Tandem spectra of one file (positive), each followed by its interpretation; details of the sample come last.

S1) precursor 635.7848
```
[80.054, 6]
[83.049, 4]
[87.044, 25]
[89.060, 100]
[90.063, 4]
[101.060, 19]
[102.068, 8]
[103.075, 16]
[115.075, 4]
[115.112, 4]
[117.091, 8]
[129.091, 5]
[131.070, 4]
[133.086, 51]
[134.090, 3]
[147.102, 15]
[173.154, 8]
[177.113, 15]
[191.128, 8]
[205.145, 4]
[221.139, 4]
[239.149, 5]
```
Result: Fragments with one fitting formula: 173.154 C10H21O2+, 147.102 C7H15O3+, 117.091 C6H13O2+, 103.075 C5H11O2+, 101.060 C5H9O2+, 89.060 C4H9O2+, 87.044 C4H7O2+. No formula scored well. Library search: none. Elutes at 10.9 min.

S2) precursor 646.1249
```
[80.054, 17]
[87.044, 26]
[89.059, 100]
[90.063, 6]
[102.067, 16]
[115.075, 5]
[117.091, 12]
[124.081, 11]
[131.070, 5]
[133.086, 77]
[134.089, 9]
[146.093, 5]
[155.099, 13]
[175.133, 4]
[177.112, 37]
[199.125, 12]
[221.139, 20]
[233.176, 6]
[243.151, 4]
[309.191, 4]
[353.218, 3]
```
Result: Fragments with one fitting formula: 131.070 C6H11O3+, 117.091 C6H13O2+, 89.059 C4H9O2+, 87.044 C4H7O2+. No formula scored well. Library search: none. Elutes at 11.0 min.

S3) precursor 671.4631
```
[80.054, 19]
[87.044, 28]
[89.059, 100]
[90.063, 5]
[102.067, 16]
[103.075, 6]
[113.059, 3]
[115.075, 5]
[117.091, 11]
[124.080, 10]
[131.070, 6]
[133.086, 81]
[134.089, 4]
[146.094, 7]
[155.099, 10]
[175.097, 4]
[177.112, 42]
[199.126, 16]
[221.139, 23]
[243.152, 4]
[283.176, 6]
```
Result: Fragments with one fitting formula: 131.070 C6H11O3+, 117.091 C6H13O2+, 89.059 C4H9O2+, 87.044 C4H7O2+. Tentative formulas, best first: C35H69NaO8P+ (score 0.49, explains 81%). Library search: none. Elutes at 10.2 min.

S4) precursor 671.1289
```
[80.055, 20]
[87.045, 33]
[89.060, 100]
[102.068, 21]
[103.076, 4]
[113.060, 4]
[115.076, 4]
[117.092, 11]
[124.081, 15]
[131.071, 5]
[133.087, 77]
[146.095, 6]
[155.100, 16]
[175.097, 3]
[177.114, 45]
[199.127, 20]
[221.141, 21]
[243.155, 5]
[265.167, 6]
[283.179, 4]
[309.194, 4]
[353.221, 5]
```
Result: Fragments with one fitting formula: 89.060 C4H9O2+, 87.045 C4H7O2+. No formula scored well. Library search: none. Elutes at 10.2 min.

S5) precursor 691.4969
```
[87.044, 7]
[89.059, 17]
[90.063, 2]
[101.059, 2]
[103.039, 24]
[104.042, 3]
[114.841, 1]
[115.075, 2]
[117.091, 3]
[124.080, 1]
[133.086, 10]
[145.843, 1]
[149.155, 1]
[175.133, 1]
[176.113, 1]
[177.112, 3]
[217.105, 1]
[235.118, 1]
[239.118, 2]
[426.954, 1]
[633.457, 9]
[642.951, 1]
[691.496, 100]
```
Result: C35H72NaO11+; most likely C35H72O11 as [M+Na]+. No structure assigned. This ion alone may not settle the call. Elutes at 11.3 min.
Annotated peaks: 87.044: C4H7O2+; 89.059: C4H9O2+; 101.059: C5H9O2+; 103.039: C4H7O3+; 115.075: C6H11O2+; 117.091: C6H13O2+; 175.133: C9H19O3+; 177.112: C8H17O4+; 217.105: C8H18NaO5+; 235.118: C10H19O6+; 691.496: C35H72NaO11+ (precursor)

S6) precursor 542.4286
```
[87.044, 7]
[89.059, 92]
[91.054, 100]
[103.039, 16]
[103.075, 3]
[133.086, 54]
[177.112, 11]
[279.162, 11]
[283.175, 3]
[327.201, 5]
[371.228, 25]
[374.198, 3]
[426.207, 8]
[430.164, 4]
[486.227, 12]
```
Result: C27H60NO9+; most likely C27H56O9 as [M+NH4]+. No structure assigned. This scan alone may not settle the call. Elutes at 10.5 min.
Annotated peaks: 87.044: C4H7O2+; 89.059: C4H9O2+; 91.054: C7H7+; 103.039: C4H7O3+; 177.112: C8H17O4+; 327.201: C14H31O8+; 371.228: C16H35O9+
Ranked candidates for C27H56O9 [M+NH4]+: 15% CCCCCCCCCCCOCCOCCOCCOCCOCCOCCOCCOCCO; 8% CCCCCCCCCC(C)OCCOCCOCCOCCOCCOCCOCCOCCO (in silico); 3% CCCCCCCCC(CC)OCCOCCOCCOCCOCCOCCOCCOCCO (in silico); 74% not listed

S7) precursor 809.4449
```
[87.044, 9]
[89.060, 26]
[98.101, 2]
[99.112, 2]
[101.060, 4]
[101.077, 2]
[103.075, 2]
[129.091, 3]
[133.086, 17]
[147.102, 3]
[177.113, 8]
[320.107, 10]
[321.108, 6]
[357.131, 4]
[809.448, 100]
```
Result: C44H66NaO12+; most likely C44H66O12 as [M+Na]+. No structure assigned. This ion alone may not settle the call. Elutes at 10.2 min.
Annotated peaks: 87.044: C4H7O2+; 101.060: C5H9O2+; 103.075: C5H11O2+; 129.091: C7H13O2+; 147.102: C7H15O3+; 357.131: C18H22NaO6+; 809.448: C44H66NaO12+ (precursor)

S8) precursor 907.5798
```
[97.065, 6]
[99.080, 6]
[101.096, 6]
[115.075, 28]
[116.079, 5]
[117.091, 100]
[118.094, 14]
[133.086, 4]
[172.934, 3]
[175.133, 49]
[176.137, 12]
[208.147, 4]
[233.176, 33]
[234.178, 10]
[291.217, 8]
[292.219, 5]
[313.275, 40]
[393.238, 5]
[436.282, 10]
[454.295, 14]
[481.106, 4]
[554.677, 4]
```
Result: Ion formula probably C42H89N2O14P2+. This scan alone may not settle the call. Elutes at 10.3 min.
Annotated peaks: 97.065: C6H9O+; 99.080: C6H11O+; 101.096: C6H13O+; 115.075: C6H11O2+; 117.091: C6H13O2+; 175.133: C9H19O3+; 233.176: C12H25O4+; 291.217: C15H31O5+; 313.275: C19H37O3+; 393.238: C21H33N2O5+; 436.282: C21H43NO6P+; 454.295: C28H40NO4+

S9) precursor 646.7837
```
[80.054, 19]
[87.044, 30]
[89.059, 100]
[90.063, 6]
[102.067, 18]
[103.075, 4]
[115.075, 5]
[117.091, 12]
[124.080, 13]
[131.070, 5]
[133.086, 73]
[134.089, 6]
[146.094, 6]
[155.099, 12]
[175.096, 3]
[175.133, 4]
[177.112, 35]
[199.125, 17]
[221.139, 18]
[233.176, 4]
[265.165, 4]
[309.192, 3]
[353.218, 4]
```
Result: Fragments with one fitting formula: 117.091 C6H13O2+, 89.059 C4H9O2+, 87.044 C4H7O2+. No formula scored well. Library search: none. Elutes at 10.4 min.

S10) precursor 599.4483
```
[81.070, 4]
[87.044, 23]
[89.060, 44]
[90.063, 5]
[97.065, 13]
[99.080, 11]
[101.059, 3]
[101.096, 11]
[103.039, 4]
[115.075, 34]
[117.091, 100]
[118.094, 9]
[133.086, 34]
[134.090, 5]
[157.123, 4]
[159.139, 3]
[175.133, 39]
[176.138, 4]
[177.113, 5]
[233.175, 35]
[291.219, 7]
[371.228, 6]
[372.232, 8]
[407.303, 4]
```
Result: Tentative formulas, best first: C29H63N2O10+ (score 0.73, explains 84%). Top candidate: [M+NH4]+ of C29H59NO10. If C29H63N2O10+: peaks explained: 371.228 C16H35O9+, 233.175 C12H25O4+, 177.113 C8H17O4+, 175.133 C9H19O3+, 157.123 C9H17O2+, 117.091 C6H13O2+, 115.075 C6H11O2+, 101.096 C6H13O+, 99.080 C6H11O+, 97.065 C6H9O+, 89.060 C4H9O2+, 87.044 C4H7O2+. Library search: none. Elutes at 11.3 min.

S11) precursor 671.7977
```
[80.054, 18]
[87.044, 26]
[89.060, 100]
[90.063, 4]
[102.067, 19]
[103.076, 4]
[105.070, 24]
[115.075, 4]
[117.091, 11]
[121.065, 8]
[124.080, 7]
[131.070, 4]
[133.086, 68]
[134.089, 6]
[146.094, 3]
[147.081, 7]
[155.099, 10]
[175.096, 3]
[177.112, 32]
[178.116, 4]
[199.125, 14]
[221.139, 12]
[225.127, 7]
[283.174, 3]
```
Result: Fragments with one fitting formula: 121.065 C8H9O+, 117.091 C6H13O2+, 105.070 C8H9+, 89.060 C4H9O2+, 87.044 C4H7O2+. No formula scored well. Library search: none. Elutes at 10.2 min.

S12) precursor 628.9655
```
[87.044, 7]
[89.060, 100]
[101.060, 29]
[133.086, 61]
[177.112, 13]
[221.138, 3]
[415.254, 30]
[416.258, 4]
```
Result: Fragments with one fitting formula: 101.060 C5H9O2+, 89.060 C4H9O2+, 87.044 C4H7O2+. No formula scored well. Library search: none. Elutes at 11.7 min.

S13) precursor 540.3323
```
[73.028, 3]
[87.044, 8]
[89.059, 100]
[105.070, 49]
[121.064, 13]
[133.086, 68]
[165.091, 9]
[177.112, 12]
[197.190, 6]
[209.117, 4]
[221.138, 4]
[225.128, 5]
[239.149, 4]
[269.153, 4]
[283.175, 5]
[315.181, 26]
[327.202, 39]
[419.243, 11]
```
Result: Fragments with one fitting formula: 105.070 C8H9+, 89.059 C4H9O2+, 87.044 C4H7O2+. Tentative formulas, best first: C25H51NO9P+ (score 0.21, explains 100%). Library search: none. Elutes at 10.3 min.

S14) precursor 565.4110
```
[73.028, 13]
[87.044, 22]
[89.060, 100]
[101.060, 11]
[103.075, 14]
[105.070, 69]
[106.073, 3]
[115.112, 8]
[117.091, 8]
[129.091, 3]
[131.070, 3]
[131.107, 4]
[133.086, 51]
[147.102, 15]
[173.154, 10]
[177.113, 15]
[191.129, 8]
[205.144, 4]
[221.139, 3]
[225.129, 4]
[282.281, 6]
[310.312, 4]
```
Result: Tentative formulas, best first: C33H57O7+ (score 0.86, explains 89%). Top candidate: [M+H]+ of C33H56O7. If C33H57O7+: assigned ions: 205.144 C10H21O4+, 191.129 C9H19O4+, 173.154 C10H21O2+, 147.102 C7H15O3+, 117.091 C6H13O2+, 115.112 C7H15O+, 105.070 C8H9+, 103.075 C5H11O2+, 101.060 C5H9O2+, 87.044 C4H7O2+, 73.028 C3H5O2+. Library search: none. Elutes at 10.1 min.

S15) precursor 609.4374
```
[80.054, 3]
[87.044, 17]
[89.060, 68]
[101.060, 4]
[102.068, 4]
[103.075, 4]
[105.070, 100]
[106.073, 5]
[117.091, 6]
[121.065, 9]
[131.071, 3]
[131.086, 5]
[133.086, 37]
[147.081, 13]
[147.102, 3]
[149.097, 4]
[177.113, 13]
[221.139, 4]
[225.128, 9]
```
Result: Ion formula probably C35H61O8+. Elutes at 10.1 min.
Annotated peaks: 87.044: C4H7O2+; 103.075: C5H11O2+; 105.070: C8H9+; 117.091: C6H13O2+; 121.065: C8H9O+; 131.086: C10H11+; 147.081: C10H11O+; 149.097: C10H13O+; 225.128: C16H17O+

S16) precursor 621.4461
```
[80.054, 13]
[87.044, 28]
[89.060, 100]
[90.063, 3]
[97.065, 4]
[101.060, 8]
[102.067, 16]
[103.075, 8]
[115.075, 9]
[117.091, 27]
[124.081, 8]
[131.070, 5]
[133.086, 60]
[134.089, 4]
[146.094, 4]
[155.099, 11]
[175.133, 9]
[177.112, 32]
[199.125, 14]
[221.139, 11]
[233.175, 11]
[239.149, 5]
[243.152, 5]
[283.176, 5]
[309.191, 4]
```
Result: Fragments with one fitting formula: 117.091 C6H13O2+, 115.075 C6H11O2+, 103.075 C5H11O2+, 101.060 C5H9O2+, 89.060 C4H9O2+, 87.044 C4H7O2+. No formula scored well. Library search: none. Elutes at 11.3 min.

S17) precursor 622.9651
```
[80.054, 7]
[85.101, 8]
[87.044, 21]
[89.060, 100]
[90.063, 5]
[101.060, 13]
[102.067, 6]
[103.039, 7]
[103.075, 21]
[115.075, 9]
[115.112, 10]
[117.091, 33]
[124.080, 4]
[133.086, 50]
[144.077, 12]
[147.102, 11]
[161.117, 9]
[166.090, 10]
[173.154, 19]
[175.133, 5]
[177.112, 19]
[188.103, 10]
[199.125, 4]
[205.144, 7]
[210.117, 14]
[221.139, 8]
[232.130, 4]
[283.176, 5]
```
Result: Fragments with one fitting formula: 173.154 C10H21O2+, 161.117 C8H17O3+, 147.102 C7H15O3+, 144.077 C5H10N3O2+, 117.091 C6H13O2+, 115.112 C7H15O+, 115.075 C6H11O2+, 103.075 C5H11O2+, 103.039 C4H7O3+, 101.060 C5H9O2+, 89.060 C4H9O2+, 87.044 C4H7O2+, 85.101 C6H13+. No formula scored well. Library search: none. Elutes at 11.3 min.

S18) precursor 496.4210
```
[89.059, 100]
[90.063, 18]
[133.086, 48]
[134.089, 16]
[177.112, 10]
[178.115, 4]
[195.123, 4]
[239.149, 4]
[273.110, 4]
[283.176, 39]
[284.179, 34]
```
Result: Ion formula probably C26H58NO7+. Elutes at 11.7 min.
Annotated peaks: 283.176: C12H27O7+
Ranked candidates for C26H54O7 [M+NH4]+: 27% 3,6,9,12,15,18-Hexaoxadotriacontan-1-ol, CCCCCCCCCCCCCCOCCOCCOCCOCCOCCOCCO; 6% CCCCCCCCCCCCC(C)OCCOCCOCCOCCOCCOCCO (in silico); 67% not listed

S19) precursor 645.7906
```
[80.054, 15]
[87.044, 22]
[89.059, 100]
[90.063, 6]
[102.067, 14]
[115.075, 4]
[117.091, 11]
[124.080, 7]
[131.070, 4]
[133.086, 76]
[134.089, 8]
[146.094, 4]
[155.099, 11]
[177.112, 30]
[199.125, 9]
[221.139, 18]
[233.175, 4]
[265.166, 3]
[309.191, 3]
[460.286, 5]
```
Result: Fragments with one fitting formula: 117.091 C6H13O2+, 89.059 C4H9O2+, 87.044 C4H7O2+. No formula scored well. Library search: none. Elutes at 11.0 min.

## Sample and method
Sample origin: Escherichia coli
MS platform: Orbitrap ID-X
Sample metadata: method: Orbitrap ID-X LC-MS/MS; extract: XAD resin
Data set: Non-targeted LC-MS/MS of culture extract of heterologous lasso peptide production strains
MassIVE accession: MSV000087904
